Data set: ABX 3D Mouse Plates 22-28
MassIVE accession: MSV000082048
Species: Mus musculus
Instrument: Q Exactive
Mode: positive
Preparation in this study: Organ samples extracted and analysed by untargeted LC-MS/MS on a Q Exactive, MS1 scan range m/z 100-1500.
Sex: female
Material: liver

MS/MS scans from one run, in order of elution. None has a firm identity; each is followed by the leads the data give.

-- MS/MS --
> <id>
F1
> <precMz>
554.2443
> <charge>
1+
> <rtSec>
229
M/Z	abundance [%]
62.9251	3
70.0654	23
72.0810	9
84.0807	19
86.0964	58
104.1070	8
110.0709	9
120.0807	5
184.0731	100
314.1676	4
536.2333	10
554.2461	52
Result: Small ions: 120.0807 C8H10N+, 110.0709 C5H8N3+, 104.1070 C5H14NO+, 86.0964 C5H12N+, 84.0807 C5H10N+, 72.0810 C4H10N+, 70.0654 C4H8N+.

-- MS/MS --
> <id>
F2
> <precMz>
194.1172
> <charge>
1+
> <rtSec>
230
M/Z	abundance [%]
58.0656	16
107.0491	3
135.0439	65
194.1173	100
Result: [M]+ of C11H16NO2; best candidate, uncertain: (4-carboxyphenyl)methyl-trimethylazanium, C[N+](C)(C)Cc1ccc(C(=O)O)cc1.
Structure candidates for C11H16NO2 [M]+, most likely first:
  (4-carboxyphenyl)methyl-trimethylazanium, C[N+](C)(C)Cc1ccc(C(=O)O)cc1 (58%)
  (3-carboxyphenyl)methyl-trimethylazanium, C[N+](C)(C)Cc1cccc(C(=O)O)c1 (6%)
  other (36%)
Peak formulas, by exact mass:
  58.0656 C3H8N+
  107.0491 C7H7O+ loss of C4H9NO
  135.0439 C8H7O2+ loss of C3H9N
  194.1173 precursor

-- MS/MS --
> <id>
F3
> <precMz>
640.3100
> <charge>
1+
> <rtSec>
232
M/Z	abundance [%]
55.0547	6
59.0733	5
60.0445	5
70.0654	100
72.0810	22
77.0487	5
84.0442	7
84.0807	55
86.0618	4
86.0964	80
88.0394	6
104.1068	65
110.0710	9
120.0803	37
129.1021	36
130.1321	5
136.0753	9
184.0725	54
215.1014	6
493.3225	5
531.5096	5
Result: Small ions: 136.0753 C8H10NO+, 129.1021 C6H13N2O+, 120.0803 C8H10N+, 110.0710 C5H8N3+, 104.1068 C5H14NO+, 88.0394 C3H6NO2+, 86.0964 C5H12N+, 84.0807 C5H10N+, 84.0442 C4H6NO+, 72.0810 C4H10N+, 70.0654 C4H8N+, 60.0445 C2H6NO+, 55.0547 C4H7+.

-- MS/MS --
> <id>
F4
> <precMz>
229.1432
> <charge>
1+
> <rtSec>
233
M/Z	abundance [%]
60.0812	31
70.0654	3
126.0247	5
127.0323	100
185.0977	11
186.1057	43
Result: Composition C12H21O4+; not identified further. A better scan would help confirm this. Some main peaks are unassigned, so the spectrum may be mixed.

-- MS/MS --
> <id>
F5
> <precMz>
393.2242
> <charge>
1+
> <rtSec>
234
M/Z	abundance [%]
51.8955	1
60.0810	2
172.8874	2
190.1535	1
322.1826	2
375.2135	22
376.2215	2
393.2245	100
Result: [M+Na]+ of C20H34O6; a weak lead is 6-keto-PGF1a, CCCCCC(O)C=CC1C(O)CC(O)C1CC(=O)CCCCC(=O)O or something close to it.
Structure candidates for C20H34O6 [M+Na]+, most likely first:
  6-keto-PGF1a, CCCCCC(O)C=CC1C(O)CC(O)C1CC(=O)CCCCC(=O)O (48%)
  CCCCCC(O)C=CC1OC(C(O)CC=CCCCC(=O)O)CC1O (9%)
  CC1(O)CC23CC1CCC2C(C)(O)C1CC(O)C(C)(C)C1(O)C(O)C3O (7%)
  other (36%)
Peak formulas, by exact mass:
  375.2135 C20H32NaO5+ loss of H2O
  376.2215 C20H33NaO5+•
  393.2245 precursor

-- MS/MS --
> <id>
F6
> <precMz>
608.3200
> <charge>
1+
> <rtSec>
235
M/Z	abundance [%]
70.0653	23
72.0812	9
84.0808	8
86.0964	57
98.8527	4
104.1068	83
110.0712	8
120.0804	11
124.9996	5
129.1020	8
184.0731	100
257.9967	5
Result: Small ions: 129.1020 C6H13N2O+, 120.0804 C8H10N+, 110.0712 C5H8N3+, 104.1068 C5H14NO+, 86.0964 C5H12N+, 84.0808 C5H10N+, 72.0812 C4H10N+, 70.0653 C4H8N+.

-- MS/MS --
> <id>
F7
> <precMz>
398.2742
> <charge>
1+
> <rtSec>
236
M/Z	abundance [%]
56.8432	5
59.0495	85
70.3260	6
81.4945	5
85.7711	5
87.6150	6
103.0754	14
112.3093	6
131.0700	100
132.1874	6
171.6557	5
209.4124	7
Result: Ion C18H40NO8+, likely [M+NH4]+ of C18H36O8; structure open. Class: Organooxygen compounds.
Structure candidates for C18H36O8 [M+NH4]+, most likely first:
  CC(O)COC(C)COC(C)COC(C)COC(C)COC(C)C(=O)O (in silico) (20%)
  CC(O)COC(C)COC(C)COC(C)C(=O)OC(C)COC(C)CO (3%)
  other (77%)
Peak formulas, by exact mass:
  59.0495 C3H7O+
  103.0754 C5H11O2+
  131.0700 C6H11O3+

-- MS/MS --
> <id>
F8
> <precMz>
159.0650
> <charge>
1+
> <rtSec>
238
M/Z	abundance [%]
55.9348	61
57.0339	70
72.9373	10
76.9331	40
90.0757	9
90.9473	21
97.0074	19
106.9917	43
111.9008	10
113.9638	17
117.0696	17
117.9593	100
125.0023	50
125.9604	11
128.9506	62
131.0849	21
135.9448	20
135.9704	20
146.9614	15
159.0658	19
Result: Tentative composition C7H11O4+. A better scan would help confirm this. Some main peaks are unassigned, so the spectrum may be mixed.

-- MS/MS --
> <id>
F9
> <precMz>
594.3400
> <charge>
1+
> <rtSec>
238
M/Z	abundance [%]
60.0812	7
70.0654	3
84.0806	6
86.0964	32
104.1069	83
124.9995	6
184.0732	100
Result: Tentative composition C28H53NO10P+. A better scan would help confirm this.
Peak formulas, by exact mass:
  60.0812 C3H10N+
  84.0806 C5H10N+
  86.0964 C5H12N+
  104.1069 C5H14NO+
  124.9995 C2H6O4P+
  184.0732 C5H15NO4P+

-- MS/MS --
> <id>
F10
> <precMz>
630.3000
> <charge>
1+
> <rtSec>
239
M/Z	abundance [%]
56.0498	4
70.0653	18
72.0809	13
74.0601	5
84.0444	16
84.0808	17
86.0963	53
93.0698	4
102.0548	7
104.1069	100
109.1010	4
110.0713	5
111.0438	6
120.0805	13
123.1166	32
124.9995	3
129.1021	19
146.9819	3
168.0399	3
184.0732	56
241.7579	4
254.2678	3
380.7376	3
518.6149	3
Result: Candidate ion formulas, none certain: C32H44N3O10+ (score 0.08, explains 93%). Small ions: 129.1021 C6H13N2O+, 123.1166 C9H15+, 120.0805 C8H10N+, 111.0438 C6H7O2+, 104.1069 C5H14NO+, 102.0548 C4H8NO2+, 86.0963 C5H12N+, 84.0808 C5H10N+, 84.0444 C4H6NO+, 74.0601 C3H8NO+, 72.0809 C4H10N+, 70.0653 C4H8N+.

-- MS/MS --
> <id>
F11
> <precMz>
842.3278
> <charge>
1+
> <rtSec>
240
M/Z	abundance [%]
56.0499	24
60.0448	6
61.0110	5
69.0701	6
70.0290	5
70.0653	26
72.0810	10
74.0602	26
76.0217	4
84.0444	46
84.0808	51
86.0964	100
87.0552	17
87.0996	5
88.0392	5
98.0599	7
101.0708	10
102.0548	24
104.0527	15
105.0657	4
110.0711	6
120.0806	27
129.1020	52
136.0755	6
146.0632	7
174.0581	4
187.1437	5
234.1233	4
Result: Small ions: 136.0755 C8H10NO+, 129.1020 C6H13N2O+, 120.0806 C8H10N+, 110.0711 C5H8N3+, 102.0548 C4H8NO2+, 101.0708 C4H9N2O+, 98.0599 C5H8NO+, 87.0552 C3H7N2O+, 86.0964 C5H12N+, 84.0808 C5H10N+, 84.0444 C4H6NO+, 74.0602 C3H8NO+, 72.0810 C4H10N+, 70.0653 C4H8N+, 69.0701 C5H9+, 60.0448 C2H6NO+, 56.0499 C3H6N+.

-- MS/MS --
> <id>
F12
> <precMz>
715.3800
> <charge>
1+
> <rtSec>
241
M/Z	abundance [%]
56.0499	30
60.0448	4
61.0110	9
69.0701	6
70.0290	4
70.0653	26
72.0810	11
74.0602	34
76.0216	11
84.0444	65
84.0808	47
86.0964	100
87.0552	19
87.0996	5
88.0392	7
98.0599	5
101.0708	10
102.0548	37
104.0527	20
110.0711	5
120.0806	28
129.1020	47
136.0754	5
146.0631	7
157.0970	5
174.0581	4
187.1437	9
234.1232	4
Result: Small ions: 157.0970 C7H13N2O2+, 136.0754 C8H10NO+, 129.1020 C6H13N2O+, 120.0806 C8H10N+, 110.0711 C5H8N3+, 102.0548 C4H8NO2+, 101.0708 C4H9N2O+, 98.0599 C5H8NO+, 88.0392 C3H6NO2+, 87.0552 C3H7N2O+, 86.0964 C5H12N+, 84.0808 C5H10N+, 84.0444 C4H6NO+, 74.0602 C3H8NO+, 72.0810 C4H10N+, 70.0653 C4H8N+, 69.0701 C5H9+, 56.0499 C3H6N+.

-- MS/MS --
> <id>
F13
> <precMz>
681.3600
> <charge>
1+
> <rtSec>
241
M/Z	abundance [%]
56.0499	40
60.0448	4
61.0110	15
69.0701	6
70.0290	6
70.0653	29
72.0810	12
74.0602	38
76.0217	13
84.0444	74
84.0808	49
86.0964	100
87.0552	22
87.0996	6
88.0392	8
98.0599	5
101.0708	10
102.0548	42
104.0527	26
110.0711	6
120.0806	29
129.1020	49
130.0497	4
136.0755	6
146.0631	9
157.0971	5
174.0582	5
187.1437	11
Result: Small ions: 136.0755 C8H10NO+, 129.1020 C6H13N2O+, 120.0806 C8H10N+, 110.0711 C5H8N3+, 102.0548 C4H8NO2+, 101.0708 C4H9N2O+, 98.0599 C5H8NO+, 88.0392 C3H6NO2+, 87.0552 C3H7N2O+, 86.0964 C5H12N+, 84.0808 C5H10N+, 84.0444 C4H6NO+, 74.0602 C3H8NO+, 72.0810 C4H10N+, 70.0653 C4H8N+, 70.0290 C3H4NO+, 69.0701 C5H9+, 56.0499 C3H6N+.

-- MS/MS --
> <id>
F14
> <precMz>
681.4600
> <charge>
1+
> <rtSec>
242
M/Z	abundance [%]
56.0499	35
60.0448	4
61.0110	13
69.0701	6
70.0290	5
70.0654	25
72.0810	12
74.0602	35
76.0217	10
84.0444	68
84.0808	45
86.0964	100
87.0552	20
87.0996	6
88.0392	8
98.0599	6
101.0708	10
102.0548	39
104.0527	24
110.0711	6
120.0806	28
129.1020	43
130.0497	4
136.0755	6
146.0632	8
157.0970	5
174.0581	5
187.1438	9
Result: Small ions: 136.0755 C8H10NO+, 129.1020 C6H13N2O+, 120.0806 C8H10N+, 110.0711 C5H8N3+, 102.0548 C4H8NO2+, 101.0708 C4H9N2O+, 98.0599 C5H8NO+, 88.0392 C3H6NO2+, 87.0552 C3H7N2O+, 86.0964 C5H12N+, 84.0808 C5H10N+, 84.0444 C4H6NO+, 74.0602 C3H8NO+, 72.0810 C4H10N+, 70.0654 C4H8N+, 69.0701 C5H9+, 56.0499 C3H6N+.

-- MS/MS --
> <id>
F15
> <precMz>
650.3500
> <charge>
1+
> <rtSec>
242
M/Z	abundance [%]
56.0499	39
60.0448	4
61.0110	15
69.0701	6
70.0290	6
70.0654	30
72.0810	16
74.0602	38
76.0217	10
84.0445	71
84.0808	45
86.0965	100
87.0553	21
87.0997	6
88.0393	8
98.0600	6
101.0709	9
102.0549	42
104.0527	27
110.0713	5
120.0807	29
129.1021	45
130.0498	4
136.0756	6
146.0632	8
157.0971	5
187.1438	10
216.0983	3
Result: Small ions: 157.0971 C7H13N2O2+, 136.0756 C8H10NO+, 129.1021 C6H13N2O+, 120.0807 C8H10N+, 110.0713 C5H8N3+, 102.0549 C4H8NO2+, 101.0709 C4H9N2O+, 98.0600 C5H8NO+, 88.0393 C3H6NO2+, 87.0553 C3H7N2O+, 86.0965 C5H12N+, 84.0808 C5H10N+, 84.0445 C4H6NO+, 74.0602 C3H8NO+, 72.0810 C4H10N+, 70.0654 C4H8N+, 70.0290 C3H4NO+, 69.0701 C5H9+, 56.0499 C3H6N+.

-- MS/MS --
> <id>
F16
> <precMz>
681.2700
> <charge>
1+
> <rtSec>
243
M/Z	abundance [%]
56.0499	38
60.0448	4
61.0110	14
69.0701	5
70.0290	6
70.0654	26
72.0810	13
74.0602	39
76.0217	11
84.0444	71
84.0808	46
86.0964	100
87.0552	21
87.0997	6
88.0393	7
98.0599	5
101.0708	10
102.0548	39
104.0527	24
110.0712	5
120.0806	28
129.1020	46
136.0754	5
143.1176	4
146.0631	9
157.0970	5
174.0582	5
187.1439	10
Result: Small ions: 157.0970 C7H13N2O2+, 136.0754 C8H10NO+, 129.1020 C6H13N2O+, 120.0806 C8H10N+, 110.0712 C5H8N3+, 102.0548 C4H8NO2+, 101.0708 C4H9N2O+, 98.0599 C5H8NO+, 88.0393 C3H6NO2+, 87.0552 C3H7N2O+, 86.0964 C5H12N+, 84.0808 C5H10N+, 84.0444 C4H6NO+, 74.0602 C3H8NO+, 72.0810 C4H10N+, 70.0654 C4H8N+, 70.0290 C3H4NO+, 69.0701 C5H9+, 56.0499 C3H6N+.

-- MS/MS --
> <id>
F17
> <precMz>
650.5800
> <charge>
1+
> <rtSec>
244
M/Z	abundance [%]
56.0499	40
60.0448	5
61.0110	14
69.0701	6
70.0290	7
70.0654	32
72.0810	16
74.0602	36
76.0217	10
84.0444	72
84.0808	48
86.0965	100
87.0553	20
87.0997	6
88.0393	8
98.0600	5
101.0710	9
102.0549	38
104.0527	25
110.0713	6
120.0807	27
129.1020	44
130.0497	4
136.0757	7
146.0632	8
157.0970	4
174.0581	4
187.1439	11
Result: Small ions: 136.0757 C8H10NO+, 129.1020 C6H13N2O+, 120.0807 C8H10N+, 110.0713 C5H8N3+, 102.0549 C4H8NO2+, 101.0710 C4H9N2O+, 88.0393 C3H6NO2+, 87.0553 C3H7N2O+, 86.0965 C5H12N+, 84.0808 C5H10N+, 84.0444 C4H6NO+, 74.0602 C3H8NO+, 72.0810 C4H10N+, 70.0654 C4H8N+, 70.0290 C3H4NO+, 69.0701 C5H9+, 56.0499 C3H6N+.

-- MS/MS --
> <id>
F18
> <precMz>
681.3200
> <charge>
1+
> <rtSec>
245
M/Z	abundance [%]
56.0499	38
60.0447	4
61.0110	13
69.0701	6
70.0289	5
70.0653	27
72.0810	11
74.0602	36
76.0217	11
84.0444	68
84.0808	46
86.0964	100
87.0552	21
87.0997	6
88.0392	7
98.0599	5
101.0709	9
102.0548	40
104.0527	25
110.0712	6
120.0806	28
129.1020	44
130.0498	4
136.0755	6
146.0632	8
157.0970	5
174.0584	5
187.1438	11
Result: Small ions: 157.0970 C7H13N2O2+, 136.0755 C8H10NO+, 129.1020 C6H13N2O+, 120.0806 C8H10N+, 110.0712 C5H8N3+, 102.0548 C4H8NO2+, 101.0709 C4H9N2O+, 98.0599 C5H8NO+, 88.0392 C3H6NO2+, 87.0552 C3H7N2O+, 86.0964 C5H12N+, 84.0808 C5H10N+, 84.0444 C4H6NO+, 74.0602 C3H8NO+, 72.0810 C4H10N+, 70.0653 C4H8N+, 70.0289 C3H4NO+, 69.0701 C5H9+, 56.0499 C3H6N+.

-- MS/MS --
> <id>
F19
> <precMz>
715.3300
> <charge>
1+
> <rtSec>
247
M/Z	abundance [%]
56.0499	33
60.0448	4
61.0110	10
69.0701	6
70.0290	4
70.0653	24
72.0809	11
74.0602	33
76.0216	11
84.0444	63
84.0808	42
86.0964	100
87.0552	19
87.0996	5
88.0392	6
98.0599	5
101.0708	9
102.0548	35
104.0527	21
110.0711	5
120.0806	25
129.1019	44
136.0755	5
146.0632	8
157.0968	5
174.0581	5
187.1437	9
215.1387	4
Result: Small ions: 157.0968 C7H13N2O2+, 129.1019 C6H13N2O+, 120.0806 C8H10N+, 110.0711 C5H8N3+, 102.0548 C4H8NO2+, 101.0708 C4H9N2O+, 98.0599 C5H8NO+, 88.0392 C3H6NO2+, 87.0552 C3H7N2O+, 86.0964 C5H12N+, 84.0808 C5H10N+, 84.0444 C4H6NO+, 74.0602 C3H8NO+, 72.0809 C4H10N+, 70.0653 C4H8N+, 69.0701 C5H9+, 56.0499 C3H6N+.
